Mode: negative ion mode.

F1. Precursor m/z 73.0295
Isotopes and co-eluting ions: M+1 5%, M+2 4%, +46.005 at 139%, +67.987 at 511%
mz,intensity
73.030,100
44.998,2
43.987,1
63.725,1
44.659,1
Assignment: Ion formula C3H5O2-; adduct and structure open. Eluted at 8.2 min. Energy setting: 77.

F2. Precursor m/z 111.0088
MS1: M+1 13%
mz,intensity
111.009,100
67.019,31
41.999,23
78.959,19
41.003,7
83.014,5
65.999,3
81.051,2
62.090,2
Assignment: Tentatively 2-Furoic acid, O=C(O)c1ccco1 (C5H4O3, [M-H]-). Eluted at 8.2 min. Energy setting: 77.

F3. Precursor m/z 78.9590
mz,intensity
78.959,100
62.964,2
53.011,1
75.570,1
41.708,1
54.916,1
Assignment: Reads as inorganic or metal-containing ion. This scan alone may not settle the call. Eluted at 8.2 min. Energy setting: 77.

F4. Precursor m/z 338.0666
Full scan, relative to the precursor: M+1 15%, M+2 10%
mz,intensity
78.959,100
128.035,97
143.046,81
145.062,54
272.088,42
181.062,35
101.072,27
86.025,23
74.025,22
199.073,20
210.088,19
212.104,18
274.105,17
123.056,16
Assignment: Ion formula C10H16N3O8S-; adduct and structure open. Class: Carboxylic acids and derivatives. This scan alone may not settle the call. Eluted at 8.1 min. Energy setting: 77.
Peaks:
m/z 74.025 C2H4NO2-
m/z 86.025 C3H4NO2-
m/z 101.072 C4H9N2O-
m/z 123.056 C6H7N2O-
m/z 128.035 C5H6NO3-
m/z 143.046 C5H7N2O3-
m/z 145.062 C5H9N2O3-
m/z 181.062 C8H9N2O3-
m/z 199.073 C8H11N2O4-
m/z 210.088 C9H12N3O3-
m/z 212.104 C9H14N3O3-
m/z 272.088 C10H14N3O6- (H2O2S lost)
m/z 274.105 C10H16N3O6- (O2S lost)

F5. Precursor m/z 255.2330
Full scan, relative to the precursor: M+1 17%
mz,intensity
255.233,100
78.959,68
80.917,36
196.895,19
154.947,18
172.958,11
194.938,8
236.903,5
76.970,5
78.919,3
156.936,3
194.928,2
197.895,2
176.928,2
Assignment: Best ion formula, uncertain: C16H31O2-. Much of the strong signal is not assigned to this ion. Eluted at 8.1 min. Energy setting: 77.

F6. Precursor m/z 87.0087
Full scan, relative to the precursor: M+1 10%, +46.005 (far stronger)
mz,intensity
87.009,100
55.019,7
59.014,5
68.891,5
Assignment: Ion formula C3H3O3-; adduct and structure open. Eluted at 8.2 min. Energy setting: 77.

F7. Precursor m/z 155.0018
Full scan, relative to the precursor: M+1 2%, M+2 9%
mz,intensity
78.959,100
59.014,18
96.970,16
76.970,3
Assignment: Reads as inorganic or metal-containing ion. Eluted at 8.1 min. Energy setting: 77.

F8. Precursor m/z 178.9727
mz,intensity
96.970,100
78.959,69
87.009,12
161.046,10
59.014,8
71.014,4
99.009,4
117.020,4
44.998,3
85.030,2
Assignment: Reads as salt cluster ion (C2H5O6PNa-). The spectrum may be mixed. Eluted at 8.2 min. Energy setting: 77.

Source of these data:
Organism or sample type: Mus musculus
Instrument: Thermo orbitrap exploris 240
Time: 24 h
Genotype: MBC knockout
Material: differentiated brown adipocytes
Treatment: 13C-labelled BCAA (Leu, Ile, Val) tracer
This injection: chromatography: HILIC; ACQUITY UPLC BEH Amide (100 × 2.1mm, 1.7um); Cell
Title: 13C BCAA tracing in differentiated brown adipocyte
